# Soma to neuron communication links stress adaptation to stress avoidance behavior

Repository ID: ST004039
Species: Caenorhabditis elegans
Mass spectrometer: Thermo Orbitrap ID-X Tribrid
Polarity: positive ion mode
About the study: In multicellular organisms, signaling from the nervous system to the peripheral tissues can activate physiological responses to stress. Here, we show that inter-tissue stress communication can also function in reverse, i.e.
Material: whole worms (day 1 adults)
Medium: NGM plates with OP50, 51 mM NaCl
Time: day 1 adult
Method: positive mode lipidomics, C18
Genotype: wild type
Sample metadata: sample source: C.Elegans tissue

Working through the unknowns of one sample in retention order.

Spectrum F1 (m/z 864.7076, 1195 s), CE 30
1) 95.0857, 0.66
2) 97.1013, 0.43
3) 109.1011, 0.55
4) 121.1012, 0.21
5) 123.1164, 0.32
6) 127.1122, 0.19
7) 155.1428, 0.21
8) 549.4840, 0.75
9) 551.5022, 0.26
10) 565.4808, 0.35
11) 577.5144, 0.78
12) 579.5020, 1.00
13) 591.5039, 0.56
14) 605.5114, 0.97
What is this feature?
Ion formula C55H94NO6+; adduct and structure open. Likely class: Glycerolipids. A better scan would help confirm this. The spectrum may be mixed.

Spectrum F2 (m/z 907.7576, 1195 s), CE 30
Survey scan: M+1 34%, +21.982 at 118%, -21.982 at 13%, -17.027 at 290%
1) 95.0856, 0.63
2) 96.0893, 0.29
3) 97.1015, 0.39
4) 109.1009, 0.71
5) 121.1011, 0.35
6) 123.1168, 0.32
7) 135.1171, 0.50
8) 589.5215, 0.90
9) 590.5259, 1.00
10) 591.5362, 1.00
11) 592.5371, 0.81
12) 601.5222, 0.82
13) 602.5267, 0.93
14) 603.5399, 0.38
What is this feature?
Ion formula C58H100NO6+; adduct and structure open. The selected precursor is its M+1 isotope peak.

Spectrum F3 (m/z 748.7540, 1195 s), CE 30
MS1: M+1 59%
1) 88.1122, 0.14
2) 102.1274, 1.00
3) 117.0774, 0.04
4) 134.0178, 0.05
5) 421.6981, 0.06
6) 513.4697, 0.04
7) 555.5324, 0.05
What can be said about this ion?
Tentative composition C49H98NO3+. A better scan would help confirm this.

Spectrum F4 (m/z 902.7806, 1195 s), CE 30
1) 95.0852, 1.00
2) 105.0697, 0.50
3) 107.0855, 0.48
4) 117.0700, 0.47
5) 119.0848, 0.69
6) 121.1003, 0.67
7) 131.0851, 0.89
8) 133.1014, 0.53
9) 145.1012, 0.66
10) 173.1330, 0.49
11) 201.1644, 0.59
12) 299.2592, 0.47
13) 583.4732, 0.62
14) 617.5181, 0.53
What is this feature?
Ion formula C56H104NO7+; adduct and structure open. Likely class: Glycerolipids. A better scan would help confirm this. The spectrum may be mixed.

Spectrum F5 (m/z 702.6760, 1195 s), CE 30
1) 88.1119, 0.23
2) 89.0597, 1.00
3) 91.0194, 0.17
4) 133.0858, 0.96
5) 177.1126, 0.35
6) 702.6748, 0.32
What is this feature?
Tentatively the lipid Cer 44:0;O2 (C44H89NO3, [M+Na]+). This ion alone may not settle the call. The spectrum may be mixed.

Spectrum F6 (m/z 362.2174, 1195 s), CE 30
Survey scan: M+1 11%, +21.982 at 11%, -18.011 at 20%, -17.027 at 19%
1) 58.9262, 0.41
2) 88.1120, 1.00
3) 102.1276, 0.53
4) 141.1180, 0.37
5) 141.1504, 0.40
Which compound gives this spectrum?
Tentative composition C17H32NO7+. A better scan would help confirm this.

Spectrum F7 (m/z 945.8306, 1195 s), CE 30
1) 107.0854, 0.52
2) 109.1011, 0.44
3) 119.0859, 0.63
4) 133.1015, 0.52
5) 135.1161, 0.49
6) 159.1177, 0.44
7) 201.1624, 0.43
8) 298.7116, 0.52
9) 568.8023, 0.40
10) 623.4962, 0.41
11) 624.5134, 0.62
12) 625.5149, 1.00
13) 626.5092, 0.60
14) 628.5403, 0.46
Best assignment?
Tentative composition C59H110NO7+. The selected precursor is its M+1 isotope peak. The spectrum may be mixed.

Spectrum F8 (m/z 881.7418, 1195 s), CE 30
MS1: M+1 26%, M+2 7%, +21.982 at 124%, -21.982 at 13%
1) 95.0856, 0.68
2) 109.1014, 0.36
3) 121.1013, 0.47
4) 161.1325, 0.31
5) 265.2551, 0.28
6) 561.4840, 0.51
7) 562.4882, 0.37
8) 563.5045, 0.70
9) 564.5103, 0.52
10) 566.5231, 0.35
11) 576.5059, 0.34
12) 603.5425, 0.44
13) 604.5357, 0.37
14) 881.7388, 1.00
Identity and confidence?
Ion formula C56H98NO6+; adduct and structure open. The selected precursor is its M+1 isotope peak.

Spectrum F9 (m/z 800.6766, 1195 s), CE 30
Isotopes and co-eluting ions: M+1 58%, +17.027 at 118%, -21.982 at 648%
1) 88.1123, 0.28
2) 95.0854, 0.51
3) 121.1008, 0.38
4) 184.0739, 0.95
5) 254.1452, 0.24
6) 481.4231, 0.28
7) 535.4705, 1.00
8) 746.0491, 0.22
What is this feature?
Small ions: 121.1008 C9H13+, 95.0854 C7H11+, 88.1123 C5H14N+.

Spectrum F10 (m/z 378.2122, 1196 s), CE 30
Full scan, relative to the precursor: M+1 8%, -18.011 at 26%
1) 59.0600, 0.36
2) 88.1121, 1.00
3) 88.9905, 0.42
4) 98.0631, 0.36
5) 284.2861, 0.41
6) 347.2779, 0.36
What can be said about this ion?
Tentative composition C17H32NO8+. A better scan would help confirm this. Much of the strong signal is not assigned to this ion.

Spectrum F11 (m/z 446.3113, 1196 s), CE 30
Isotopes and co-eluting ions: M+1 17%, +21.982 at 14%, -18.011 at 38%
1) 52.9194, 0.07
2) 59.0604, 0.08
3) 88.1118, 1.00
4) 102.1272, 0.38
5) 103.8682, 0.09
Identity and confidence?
Small ions: 102.1272 C6H16N+, 88.1118 C5H14N+, 59.0604 C2H7N2+.

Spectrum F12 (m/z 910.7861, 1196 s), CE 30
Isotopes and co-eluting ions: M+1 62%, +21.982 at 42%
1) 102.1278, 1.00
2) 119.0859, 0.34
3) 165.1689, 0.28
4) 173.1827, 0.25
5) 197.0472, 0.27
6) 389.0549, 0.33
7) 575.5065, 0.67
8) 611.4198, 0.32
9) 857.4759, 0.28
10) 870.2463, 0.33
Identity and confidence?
Tentative composition C58H104NO6+.

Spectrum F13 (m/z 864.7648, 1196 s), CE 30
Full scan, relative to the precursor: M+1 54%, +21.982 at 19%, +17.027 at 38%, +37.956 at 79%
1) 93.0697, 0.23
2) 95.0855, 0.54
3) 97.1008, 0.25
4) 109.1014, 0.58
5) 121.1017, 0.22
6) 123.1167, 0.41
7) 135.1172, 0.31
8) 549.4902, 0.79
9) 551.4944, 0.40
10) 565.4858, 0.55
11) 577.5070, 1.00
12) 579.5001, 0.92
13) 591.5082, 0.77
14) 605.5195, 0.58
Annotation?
Ion formula C53H102NO7+; adduct and structure open.

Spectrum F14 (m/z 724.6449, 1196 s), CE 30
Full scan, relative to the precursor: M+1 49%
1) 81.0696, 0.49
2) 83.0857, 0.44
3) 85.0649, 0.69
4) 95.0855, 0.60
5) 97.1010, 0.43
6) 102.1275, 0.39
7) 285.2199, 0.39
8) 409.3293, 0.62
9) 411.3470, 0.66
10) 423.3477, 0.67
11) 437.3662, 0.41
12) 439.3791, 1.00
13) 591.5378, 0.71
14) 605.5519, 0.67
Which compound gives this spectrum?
Ion formula C44H86NO6+; adduct and structure open.

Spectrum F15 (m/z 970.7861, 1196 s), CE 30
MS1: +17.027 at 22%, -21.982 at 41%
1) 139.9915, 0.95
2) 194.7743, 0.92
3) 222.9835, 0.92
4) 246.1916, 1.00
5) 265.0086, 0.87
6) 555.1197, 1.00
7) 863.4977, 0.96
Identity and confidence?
Tentative composition C63H104NO6+. A better scan would help confirm this. Much of the strong signal is not assigned to this ion.

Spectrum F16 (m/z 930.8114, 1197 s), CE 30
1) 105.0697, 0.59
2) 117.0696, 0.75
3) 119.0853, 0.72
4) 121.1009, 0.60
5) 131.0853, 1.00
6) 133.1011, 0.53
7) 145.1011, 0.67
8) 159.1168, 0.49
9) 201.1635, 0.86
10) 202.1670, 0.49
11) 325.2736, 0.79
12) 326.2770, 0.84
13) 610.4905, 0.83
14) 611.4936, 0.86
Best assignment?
Tentative composition C58H108NO7+. The spectrum may be mixed.

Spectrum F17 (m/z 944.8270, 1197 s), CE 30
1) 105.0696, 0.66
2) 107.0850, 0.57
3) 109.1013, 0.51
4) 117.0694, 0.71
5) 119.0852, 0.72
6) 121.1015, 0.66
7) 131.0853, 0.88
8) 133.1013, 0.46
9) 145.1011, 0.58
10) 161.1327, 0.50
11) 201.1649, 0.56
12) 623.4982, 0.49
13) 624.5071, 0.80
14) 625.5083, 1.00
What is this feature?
Tentative composition C59H110NO7+. A better scan would help confirm this. The spectrum may be mixed.

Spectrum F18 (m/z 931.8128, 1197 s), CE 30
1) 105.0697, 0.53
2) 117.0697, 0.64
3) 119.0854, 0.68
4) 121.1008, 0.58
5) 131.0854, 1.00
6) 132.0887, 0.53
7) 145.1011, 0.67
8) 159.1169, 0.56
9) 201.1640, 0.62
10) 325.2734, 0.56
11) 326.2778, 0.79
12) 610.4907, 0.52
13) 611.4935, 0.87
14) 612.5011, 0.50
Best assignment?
Small ions: 159.1169 C12H15+, 145.1011 C11H13+, 131.0854 C10H11+, 121.1008 C9H13+, 119.0854 C9H11+, 117.0697 C9H9+, 105.0697 C8H9+. The spectrum may be mixed.

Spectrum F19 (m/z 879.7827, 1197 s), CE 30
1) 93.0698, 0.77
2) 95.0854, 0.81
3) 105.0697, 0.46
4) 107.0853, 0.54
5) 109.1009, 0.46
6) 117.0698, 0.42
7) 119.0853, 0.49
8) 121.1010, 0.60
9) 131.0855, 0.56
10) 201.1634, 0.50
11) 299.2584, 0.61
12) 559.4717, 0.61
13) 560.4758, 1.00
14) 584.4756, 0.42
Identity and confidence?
Tentative composition C54H104NO7+. The selected precursor is its M+1 isotope peak. The spectrum may be mixed.

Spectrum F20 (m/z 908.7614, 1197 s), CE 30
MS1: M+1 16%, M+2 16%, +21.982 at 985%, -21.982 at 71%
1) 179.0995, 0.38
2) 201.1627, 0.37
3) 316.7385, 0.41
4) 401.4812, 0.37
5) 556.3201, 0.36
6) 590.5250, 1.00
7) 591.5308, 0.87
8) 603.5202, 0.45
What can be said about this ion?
Tentative composition C58H100NO6+. The selected precursor is its M+2 isotope peak.

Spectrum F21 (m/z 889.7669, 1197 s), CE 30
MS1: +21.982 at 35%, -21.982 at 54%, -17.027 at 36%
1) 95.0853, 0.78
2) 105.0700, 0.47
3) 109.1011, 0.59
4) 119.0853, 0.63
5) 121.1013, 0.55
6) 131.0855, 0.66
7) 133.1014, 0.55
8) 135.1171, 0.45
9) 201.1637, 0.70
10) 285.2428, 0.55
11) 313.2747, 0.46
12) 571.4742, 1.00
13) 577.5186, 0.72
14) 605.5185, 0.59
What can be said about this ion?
Small ions: 135.1171 C10H15+, 133.1014 C10H13+, 131.0855 C10H11+, 121.1013 C9H13+, 119.0853 C9H11+, 109.1011 C8H13+, 105.0700 C8H9+, 95.0853 C7H11+.

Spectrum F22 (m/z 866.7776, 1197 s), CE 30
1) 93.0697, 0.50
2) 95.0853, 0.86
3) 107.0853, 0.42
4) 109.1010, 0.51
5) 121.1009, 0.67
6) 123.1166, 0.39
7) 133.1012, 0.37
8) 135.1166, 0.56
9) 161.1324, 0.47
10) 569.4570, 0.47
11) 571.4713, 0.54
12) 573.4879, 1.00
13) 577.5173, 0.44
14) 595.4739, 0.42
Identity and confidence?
Small ions: 161.1324 C12H17+, 135.1166 C10H15+, 123.1166 C9H15+, 121.1009 C9H13+, 109.1010 C8H13+, 107.0853 C8H11+, 95.0853 C7H11+, 93.0697 C7H9+. The spectrum may be mixed.

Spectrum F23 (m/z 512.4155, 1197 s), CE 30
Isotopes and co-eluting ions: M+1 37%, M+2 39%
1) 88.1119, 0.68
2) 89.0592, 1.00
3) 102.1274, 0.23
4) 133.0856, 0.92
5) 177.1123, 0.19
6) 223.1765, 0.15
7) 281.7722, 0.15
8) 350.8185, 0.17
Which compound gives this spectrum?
Tentative composition C26H58NO8+.

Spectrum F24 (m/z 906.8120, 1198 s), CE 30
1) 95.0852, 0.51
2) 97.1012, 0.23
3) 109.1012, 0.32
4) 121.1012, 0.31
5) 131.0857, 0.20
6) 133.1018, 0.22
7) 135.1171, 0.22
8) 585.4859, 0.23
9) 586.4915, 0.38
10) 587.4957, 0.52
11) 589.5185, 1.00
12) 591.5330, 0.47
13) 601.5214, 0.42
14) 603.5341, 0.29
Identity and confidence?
Tentative composition C56H108NO7+. The spectrum may be mixed.

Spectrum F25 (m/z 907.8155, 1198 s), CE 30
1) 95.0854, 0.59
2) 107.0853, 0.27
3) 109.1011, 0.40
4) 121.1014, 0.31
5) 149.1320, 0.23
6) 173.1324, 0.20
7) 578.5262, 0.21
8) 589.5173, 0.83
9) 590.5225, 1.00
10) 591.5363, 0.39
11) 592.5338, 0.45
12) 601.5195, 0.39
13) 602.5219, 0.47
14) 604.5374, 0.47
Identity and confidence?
Ion formula C56H108NO7+; adduct and structure open. The selected precursor is its M+1 isotope peak. The spectrum may be mixed.

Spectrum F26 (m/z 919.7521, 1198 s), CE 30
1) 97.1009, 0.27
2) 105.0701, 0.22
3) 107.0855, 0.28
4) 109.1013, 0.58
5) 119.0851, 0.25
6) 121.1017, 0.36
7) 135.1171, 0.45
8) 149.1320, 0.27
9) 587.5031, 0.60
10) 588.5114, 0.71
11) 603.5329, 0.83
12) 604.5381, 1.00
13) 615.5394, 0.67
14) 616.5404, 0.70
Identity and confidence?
Tentative composition C58H99N2O6+. This ion alone may not settle the call. The spectrum may be mixed.

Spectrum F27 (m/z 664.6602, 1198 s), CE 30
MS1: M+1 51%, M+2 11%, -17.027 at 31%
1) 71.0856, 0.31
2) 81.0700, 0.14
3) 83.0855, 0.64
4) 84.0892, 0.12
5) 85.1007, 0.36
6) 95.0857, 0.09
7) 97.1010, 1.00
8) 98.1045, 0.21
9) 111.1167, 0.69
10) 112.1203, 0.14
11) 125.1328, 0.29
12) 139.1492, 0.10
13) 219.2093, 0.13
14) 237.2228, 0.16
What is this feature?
Ion C43H86NO3+, likely [M+NH4]+ of C43H82O3; structure open.

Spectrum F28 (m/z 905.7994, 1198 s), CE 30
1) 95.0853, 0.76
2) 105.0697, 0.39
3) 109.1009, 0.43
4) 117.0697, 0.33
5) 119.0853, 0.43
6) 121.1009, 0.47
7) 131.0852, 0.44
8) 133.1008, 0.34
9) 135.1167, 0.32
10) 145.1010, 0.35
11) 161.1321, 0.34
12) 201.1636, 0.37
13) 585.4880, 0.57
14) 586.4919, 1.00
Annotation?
Small ions: 145.1010 C11H13+, 133.1008 C10H13+, 131.0852 C10H11+, 121.1009 C9H13+, 119.0853 C9H11+, 109.1009 C8H13+, 105.0697 C8H9+, 95.0853 C7H11+. The spectrum may be mixed.

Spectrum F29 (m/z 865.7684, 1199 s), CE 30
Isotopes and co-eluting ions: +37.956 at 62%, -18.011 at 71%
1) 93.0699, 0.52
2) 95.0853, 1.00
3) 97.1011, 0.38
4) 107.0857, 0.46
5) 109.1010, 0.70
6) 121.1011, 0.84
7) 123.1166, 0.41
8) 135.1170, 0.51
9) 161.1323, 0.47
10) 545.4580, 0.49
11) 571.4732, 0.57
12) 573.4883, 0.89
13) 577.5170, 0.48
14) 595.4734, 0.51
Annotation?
Tentative composition C53H102NO7+.
